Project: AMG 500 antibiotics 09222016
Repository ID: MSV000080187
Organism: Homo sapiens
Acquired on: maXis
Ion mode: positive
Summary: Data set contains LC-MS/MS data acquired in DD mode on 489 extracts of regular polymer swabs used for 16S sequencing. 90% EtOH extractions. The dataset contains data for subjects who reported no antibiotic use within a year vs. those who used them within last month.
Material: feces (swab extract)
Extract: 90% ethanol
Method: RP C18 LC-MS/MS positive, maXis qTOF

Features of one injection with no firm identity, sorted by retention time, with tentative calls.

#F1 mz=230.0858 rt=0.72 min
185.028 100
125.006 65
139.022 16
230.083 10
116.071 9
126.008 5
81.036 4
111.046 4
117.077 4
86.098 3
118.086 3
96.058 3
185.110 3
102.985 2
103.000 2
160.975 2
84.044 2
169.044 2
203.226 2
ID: Ion formula probably C10H16NO3S+. Estimated probability 0.55.
Fragment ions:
m/z 185.028 C8H9O3S+ (loss of C2H7N)
m/z 139.022 C7H7OS+ (loss of C3H9NO2)
m/z 125.006 C6H5OS+
m/z 116.071 C5H10NO2+
m/z 111.046 C6H7O2+

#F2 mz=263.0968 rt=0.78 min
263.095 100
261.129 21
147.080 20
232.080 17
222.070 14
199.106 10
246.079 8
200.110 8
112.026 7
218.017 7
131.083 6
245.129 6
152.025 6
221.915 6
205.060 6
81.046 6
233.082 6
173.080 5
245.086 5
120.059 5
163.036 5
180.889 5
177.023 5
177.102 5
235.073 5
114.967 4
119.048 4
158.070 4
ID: Neutral losses: H2O to 245.086. Low-mass fragments fit 81.046 C4H5N2+. Formula: undetermined. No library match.

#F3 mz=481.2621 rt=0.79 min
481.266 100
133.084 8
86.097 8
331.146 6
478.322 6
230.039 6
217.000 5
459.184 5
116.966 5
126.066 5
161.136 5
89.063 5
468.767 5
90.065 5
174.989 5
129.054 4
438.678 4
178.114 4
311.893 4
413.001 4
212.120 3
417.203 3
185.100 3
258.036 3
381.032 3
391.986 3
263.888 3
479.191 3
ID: Low-mass fragments fit 86.097 C5H12N+. Often a marker: 86.097 (leucine or isoleucine immonium); isomers are possible. Formula: undetermined. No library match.

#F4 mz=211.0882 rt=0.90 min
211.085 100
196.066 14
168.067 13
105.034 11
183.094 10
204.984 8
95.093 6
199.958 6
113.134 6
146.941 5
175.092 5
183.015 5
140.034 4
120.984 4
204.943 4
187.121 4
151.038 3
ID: Neutral losses: CO to 183.094. Formula: undetermined. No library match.

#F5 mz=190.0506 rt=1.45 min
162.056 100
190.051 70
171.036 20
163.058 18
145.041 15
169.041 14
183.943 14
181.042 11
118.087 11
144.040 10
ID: [M+H]+ of C10H7NO3; best candidate, uncertain: Kynurenic acid, O=C(O)c1cc(=O)c2ccccc2[nH]1.

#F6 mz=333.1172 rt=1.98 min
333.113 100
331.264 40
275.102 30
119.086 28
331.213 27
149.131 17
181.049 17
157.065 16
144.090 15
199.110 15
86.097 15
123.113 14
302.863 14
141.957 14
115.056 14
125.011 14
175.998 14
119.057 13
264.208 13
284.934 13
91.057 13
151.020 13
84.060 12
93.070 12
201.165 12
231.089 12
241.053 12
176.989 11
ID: Low-mass fragments fit 93.070 C7H9+, 86.097 C5H12N+. Often a marker: 86.097 (leucine or isoleucine immonium); isomers are possible. Formula: undetermined. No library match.

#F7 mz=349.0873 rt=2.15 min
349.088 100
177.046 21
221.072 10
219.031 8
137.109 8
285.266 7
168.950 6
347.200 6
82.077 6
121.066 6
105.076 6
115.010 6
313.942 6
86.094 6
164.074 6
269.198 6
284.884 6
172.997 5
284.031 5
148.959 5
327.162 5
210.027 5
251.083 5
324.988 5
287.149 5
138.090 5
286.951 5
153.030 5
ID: Low-mass fragments fit 153.030 C6H5N2O3+, 121.066 C8H9O+. Formula: undetermined. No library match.

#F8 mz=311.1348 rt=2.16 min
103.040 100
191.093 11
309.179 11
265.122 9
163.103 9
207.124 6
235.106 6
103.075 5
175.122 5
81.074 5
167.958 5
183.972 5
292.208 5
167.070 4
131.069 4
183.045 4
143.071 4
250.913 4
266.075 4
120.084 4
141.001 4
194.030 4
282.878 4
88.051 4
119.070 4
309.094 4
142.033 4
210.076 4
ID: Ion formula probably C12H23O9+. Estimated probability 0.55.
Fragment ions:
m/z 207.124 C9H19O5+
m/z 191.093 C8H15O5+
m/z 143.071 C7H11O3+
m/z 103.075 C5H11O2+
m/z 103.040 C4H7O3+

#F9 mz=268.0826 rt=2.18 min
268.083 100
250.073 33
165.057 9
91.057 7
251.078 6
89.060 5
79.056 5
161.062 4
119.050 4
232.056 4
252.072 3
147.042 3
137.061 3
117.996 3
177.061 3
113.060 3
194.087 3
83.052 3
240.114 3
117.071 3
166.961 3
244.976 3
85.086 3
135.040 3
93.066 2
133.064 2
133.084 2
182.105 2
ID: Ion formula probably C12H14NO6+. Estimated probability 0.55.
Fragment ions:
m/z 268.083 C12H14NO6+ (precursor)
m/z 250.073 C12H12NO5+ (loss of H2O)
m/z 137.061 C8H9O2+
m/z 119.050 C8H7O+
m/z 117.071 C9H9+
m/z 113.060 C6H9O2+
m/z 89.060 C4H9O2+
m/z 79.056 C6H7+

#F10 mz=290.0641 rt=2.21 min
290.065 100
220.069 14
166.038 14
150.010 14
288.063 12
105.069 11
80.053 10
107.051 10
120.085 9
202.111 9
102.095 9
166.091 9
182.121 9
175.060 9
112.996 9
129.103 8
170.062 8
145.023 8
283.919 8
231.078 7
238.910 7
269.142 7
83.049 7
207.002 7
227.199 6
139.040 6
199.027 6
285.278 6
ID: Ion formula C12H13NNaO6+; adduct and structure open. Another ion of the same compound would help confirm this.

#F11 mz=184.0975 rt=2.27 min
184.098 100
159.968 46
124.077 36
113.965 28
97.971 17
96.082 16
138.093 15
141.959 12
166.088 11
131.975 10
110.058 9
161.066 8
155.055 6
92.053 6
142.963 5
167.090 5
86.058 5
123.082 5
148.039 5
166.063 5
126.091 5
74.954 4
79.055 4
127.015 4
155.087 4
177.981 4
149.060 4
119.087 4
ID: Ion formula C9H14NO3+; adduct and structure open.

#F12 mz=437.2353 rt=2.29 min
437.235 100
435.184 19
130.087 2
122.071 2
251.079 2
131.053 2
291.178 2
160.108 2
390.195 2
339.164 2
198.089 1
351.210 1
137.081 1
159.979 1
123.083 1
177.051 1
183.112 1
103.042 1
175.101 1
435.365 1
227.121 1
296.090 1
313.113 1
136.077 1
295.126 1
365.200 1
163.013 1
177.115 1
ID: Low-mass fragments fit 136.077 C8H10NO+, 130.087 C6H12NO2+. Formula: undetermined. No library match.

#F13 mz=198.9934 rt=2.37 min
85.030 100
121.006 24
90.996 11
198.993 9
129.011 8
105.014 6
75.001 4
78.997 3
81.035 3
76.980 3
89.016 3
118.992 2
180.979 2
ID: Ion formula probably C6H9Cl2O3+. Another ion of the same compound would help confirm this. Estimated probability 0.66.
Fragment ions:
m/z 198.993 C6H9Cl2O3+ (precursor)
m/z 129.011 C6H6ClO+ (loss of H3ClO2)
m/z 121.006 C4H6ClO2+ (loss of C2H3ClO)
m/z 85.030 C4H5O2+

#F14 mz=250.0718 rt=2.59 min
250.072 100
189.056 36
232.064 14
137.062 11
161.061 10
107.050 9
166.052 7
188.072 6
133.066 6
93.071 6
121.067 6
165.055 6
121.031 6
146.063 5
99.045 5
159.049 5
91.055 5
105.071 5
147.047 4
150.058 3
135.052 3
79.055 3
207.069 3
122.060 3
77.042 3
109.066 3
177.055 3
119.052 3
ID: Ion formula probably C12H12NO5+. A better scan would help confirm this. Estimated probability 0.79.
Fragment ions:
m/z 250.072 C12H12NO5+ (precursor)
m/z 189.056 C11H9O3+ (loss of CH3NO2)
m/z 188.072 C11H10NO2+ (loss of CH2O3)
m/z 177.055 C10H9O3+ (loss of C2H3NO2)
m/z 166.052 C8H8NO3+ (loss of C4H4O2)
m/z 161.061 C10H9O2+ (loss of C2H3NO3)
m/z 133.066 C9H9O+
m/z 122.060 C7H8NO+
m/z 121.067 C8H9O+
m/z 109.066 C7H9O+
m/z 107.050 C7H7O+
m/z 105.071 C8H9+
m/z 99.045 C5H7O2+
m/z 93.071 C7H9+
m/z 91.055 C7H7+
m/z 79.055 C6H7+

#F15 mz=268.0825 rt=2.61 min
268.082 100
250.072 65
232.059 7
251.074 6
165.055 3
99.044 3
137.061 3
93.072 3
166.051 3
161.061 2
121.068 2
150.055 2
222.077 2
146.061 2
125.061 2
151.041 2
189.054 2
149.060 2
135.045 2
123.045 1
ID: Neutral losses: H2O to 250.072. Tentative formulas, best first: C12H14NO6+, score 0.95. If right, neutral C12H13NO6, [M+H]+. Assuming C12H14NO6+: assigned ions: 250.072 C12H12NO5+, 166.051 C8H8NO3+, 165.055 C9H9O3+, 137.061 C8H9O2+, 99.044 C5H7O2+. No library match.

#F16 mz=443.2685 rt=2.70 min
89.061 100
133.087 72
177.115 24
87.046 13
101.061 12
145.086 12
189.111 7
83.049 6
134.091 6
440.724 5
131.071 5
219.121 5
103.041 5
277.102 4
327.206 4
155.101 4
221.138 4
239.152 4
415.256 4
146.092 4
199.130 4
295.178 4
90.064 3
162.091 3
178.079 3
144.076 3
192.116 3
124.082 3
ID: Low-mass fragments fit 133.087 C6H13O3+, 101.061 C5H9O2+, 89.061 C4H9O2+, 83.049 C5H7O+. Often a marker: 133.087 (polyethylene glycol unit), 89.061 (polyethylene glycol unit); isomers are possible. Formula: undetermined. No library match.

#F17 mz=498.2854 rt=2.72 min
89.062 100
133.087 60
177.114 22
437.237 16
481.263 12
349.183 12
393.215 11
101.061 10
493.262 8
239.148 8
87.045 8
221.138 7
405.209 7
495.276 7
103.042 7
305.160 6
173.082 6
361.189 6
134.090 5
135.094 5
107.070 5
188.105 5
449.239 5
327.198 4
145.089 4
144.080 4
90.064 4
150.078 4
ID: Low-mass fragments fit 173.082 C8H13O4+, 133.087 C6H13O3+. Often a marker: 133.087 (polyethylene glycol unit); isomers are possible. Formula: undetermined. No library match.

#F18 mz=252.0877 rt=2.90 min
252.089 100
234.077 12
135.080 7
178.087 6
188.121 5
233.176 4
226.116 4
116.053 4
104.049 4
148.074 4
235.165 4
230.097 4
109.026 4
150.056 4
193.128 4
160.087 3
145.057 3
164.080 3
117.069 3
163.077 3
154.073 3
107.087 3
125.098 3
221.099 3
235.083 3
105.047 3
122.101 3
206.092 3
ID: Ion formula probably C12H14NO5+.

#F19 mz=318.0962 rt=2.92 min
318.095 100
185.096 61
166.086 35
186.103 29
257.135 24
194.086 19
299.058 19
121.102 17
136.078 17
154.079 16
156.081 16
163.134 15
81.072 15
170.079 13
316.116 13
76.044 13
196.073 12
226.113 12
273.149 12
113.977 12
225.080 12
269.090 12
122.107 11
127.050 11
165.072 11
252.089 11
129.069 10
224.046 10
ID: Low-mass fragments fit 163.134 C8H19O3+, 156.081 C11H10N+, 121.102 C9H13+. Formula: undetermined. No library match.
